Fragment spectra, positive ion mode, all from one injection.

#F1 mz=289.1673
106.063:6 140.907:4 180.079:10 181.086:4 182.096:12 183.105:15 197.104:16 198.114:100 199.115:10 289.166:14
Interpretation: Tentatively DTPD, Cc1ccccc1Nc1ccc(Nc2ccccc2C)cc1 (C20H20N2, [M+H]+). Likely class: Benzene and substituted derivatives. Estimated probability 0.64. It comes off at 593 s.
Annotated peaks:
  289.166: C20H21N2+ precursor
  197.104: C13H13N2+ (C7H8 lost)
  182.096: C13H12N+ (C7H9N lost)
  180.079: C13H10N+ (C7H11N lost)
  106.063: C7H8N+ (C13H13N lost)
Ranked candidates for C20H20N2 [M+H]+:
  0.64 DTPD, Cc1ccccc1Nc1ccc(Nc2ccccc2C)cc1
  0.08 1-N,4-N-bis(4-methylphenyl)benzene-1,4-diamine, Cc1ccc(Nc2ccc(Nc3ccc(C)cc3)cc2)cc1
  0.03 1-N,4-N-bis(3-methylphenyl)benzene-1,4-diamine, Cc1cccc(Nc2ccc(Nc3cccc(C)c3)cc2)c1
  0.25 other

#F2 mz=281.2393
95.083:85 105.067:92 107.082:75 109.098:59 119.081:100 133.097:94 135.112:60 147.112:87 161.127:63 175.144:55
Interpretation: No confident formula. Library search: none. It comes off at 656 s.

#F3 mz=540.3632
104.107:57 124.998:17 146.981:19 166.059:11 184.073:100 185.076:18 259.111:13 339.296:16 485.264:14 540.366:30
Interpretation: Tentative composition C26H55NO8P+. Likely class: Glycerophospholipids. Estimated probability 0.89. It comes off at 531 s.
Annotated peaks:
  540.366: C26H55NO8P+ precursor
  124.998: C2H6O4P+
  104.107: C5H14NO+

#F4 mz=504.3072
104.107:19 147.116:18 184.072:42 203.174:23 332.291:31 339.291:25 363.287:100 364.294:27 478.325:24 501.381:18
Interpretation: Tentative composition C25H47NO7P+. Likely class: Glycerophospholipids. Estimated probability 0.61. It comes off at 526 s.
Annotated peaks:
  364.294: C19H43NO3P+ (C6H4O4 lost)
  363.287: C23H39O3+ (C2H8NO4P lost)
  332.291: C22H38NO+ (C3H9O6P lost)
  184.072: C5H15NO4P+
  147.116: C11H15+
  104.107: C5H14NO+

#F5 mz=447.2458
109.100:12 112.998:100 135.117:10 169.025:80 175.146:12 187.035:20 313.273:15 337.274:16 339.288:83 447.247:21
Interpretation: No confident formula. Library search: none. It comes off at 634 s.

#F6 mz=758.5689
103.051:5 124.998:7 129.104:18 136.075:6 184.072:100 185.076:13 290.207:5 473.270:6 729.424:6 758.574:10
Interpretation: Likely formula C42H80NO8P ([M+H]+, ion C42H81NO8P+). Likely class: Glycerophospholipids. Estimated probability 0.83. It comes off at 605 s.
Annotated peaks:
  758.574: C42H81NO8P+ precursor
  473.270: C24H42O7P+
  184.072: C5H15NO4P+
  136.075: C8H10NO+
  124.998: C2H6O4P+

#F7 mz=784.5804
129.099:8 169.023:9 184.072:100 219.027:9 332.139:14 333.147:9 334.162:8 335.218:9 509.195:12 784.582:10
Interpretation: Likely formula C44H82NO8P ([M+H]+, ion C44H83NO8P+). Estimated probability 0.76. It comes off at 628 s.
Annotated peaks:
  784.582: C44H83NO8P+ precursor
  335.218: C20H31O4+
  184.072: C5H15NO4P+

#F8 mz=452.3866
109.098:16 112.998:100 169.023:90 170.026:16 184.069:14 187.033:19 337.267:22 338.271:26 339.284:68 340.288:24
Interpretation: No confident formula. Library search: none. It comes off at 582 s.

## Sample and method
Sample origin: Homo sapiens
Instrument: maXis
Method: aqueous extract, maXis
Material: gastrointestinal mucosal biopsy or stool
Title: Human dataset
Keywords: Human, Gastrointestinal tract
Accession: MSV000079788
